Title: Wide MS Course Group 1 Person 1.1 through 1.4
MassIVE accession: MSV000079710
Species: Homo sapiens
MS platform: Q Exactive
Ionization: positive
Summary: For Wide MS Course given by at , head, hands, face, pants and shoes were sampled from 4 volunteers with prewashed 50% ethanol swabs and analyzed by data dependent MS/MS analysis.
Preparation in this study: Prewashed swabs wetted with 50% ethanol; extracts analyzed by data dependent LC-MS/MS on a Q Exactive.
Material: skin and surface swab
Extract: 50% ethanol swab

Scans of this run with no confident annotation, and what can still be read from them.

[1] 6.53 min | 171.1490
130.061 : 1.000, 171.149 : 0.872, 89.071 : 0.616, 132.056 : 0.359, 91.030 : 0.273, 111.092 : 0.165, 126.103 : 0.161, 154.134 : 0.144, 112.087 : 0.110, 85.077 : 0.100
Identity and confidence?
Best ion formula, uncertain: C9H19N2O+. This spectrum alone may not be enough to confirm it.

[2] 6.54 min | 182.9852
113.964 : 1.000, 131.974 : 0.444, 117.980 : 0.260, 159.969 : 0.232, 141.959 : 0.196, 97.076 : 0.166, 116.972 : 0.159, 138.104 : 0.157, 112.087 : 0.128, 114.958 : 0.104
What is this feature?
Likely inorganic or metal-containing ion. Estimated probability 0.80.

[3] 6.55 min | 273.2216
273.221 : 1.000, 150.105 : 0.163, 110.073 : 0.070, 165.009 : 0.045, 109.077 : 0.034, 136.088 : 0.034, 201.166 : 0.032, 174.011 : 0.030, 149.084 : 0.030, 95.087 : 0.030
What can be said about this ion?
Best ion formula, uncertain: C19H29O+. This scan alone may not settle the call.
